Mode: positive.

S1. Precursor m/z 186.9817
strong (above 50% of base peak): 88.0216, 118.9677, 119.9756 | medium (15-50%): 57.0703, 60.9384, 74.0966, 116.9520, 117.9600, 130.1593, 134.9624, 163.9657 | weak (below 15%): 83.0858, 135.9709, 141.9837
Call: Reads as inorganic or metal-containing ion. Retention time: 498 s.

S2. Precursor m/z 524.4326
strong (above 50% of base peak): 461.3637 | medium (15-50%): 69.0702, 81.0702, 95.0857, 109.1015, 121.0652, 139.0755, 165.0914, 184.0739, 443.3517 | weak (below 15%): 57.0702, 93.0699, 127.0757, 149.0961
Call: C31H58NO5+; most likely C31H54O5 as [M+NH4]+. No structure assigned. Class: Prenol lipids. This scan alone may not settle the call. Retention time: 498 s.
Peaks: 57.0702 C4H9+ | 69.0702 C5H9+ | 81.0702 C6H9+ | 93.0699 C7H9+ | 95.0857 C7H11+ | 109.1015 C8H13+ | 121.0652 C8H9O+ | 127.0757 C7H11O2+ | 139.0755 C8H11O2+ | 149.0961 C10H13O+ | 165.0914 C10H13O2+ | 184.0739 C9H12O4+• | 443.3517 C29H47O3+ loss of C2H11NO2 | 461.3637 C29H49O4+ loss of C2H9NO

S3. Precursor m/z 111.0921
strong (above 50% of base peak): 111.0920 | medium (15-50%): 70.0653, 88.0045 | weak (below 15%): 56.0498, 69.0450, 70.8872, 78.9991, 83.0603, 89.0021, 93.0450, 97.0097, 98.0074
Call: Ion formula C6H11N2+; adduct and structure open. Retention time: 499 s.

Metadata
Species: Mus musculus
Mass spectrometer: Q Exactive
Study: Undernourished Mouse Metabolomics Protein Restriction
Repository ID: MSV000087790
